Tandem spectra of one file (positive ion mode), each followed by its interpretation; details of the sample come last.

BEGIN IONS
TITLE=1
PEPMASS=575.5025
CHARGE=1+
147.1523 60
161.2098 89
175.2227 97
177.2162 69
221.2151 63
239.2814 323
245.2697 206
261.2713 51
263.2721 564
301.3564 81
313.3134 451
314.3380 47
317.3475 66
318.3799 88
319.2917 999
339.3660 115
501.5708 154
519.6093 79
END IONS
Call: Ion formula C37H67O4+; adduct and structure open. This scan alone may not settle the call. Elutes at 27.5 min.

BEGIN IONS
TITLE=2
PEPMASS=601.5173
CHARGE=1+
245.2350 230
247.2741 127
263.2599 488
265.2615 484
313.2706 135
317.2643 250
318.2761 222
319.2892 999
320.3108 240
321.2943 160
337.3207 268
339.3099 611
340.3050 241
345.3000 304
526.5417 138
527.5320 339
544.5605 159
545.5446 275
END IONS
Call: Best ion formula, uncertain: C39H69O4+. This scan alone may not settle the call. Elutes at 27.5 min.

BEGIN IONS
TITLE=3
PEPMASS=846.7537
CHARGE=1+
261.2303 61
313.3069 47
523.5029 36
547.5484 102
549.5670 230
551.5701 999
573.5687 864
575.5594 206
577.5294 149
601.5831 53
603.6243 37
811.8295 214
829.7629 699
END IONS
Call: Ion formula C53H100NO6+; adduct and structure open. This scan alone may not settle the call. Much of the strong signal is not assigned to this ion. Elutes at 27.5 min.

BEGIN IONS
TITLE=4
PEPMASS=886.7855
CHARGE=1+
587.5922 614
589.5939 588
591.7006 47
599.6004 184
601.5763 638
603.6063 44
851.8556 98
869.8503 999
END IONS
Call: Best ion formula, uncertain: C56H104NO6+. Elutes at 27.5 min.

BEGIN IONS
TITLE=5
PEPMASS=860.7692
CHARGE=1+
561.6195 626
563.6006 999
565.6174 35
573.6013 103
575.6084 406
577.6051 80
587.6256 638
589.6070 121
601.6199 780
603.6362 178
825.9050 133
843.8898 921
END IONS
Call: Best ion formula, uncertain: C54H102NO6+. This scan alone may not settle the call. Elutes at 27.6 min.

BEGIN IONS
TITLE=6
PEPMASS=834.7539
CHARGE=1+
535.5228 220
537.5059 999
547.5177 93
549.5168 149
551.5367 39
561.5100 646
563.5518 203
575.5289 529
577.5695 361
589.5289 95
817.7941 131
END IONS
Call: Best ion formula, uncertain: C52H100NO6+. Elutes at 27.6 min.

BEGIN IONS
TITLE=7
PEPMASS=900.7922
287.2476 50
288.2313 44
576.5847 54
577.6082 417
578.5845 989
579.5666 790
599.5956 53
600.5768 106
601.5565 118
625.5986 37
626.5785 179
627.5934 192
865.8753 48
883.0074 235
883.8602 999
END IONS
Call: Best ion formula, uncertain: C57H104NO6+. The selected precursor is its M+2 isotope peak. Elutes at 27.7 min.

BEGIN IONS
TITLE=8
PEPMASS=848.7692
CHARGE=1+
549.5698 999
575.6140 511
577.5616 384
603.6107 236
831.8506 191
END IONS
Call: Best ion formula, uncertain: C53H102NO6+. This scan alone may not settle the call. Elutes at 27.7 min.

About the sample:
Sample origin: Homo sapiens
Instrument: LTQ Velos ETD
Material: blood plasma
Method: LC-MS/MS lipidomics positive mode
Clinical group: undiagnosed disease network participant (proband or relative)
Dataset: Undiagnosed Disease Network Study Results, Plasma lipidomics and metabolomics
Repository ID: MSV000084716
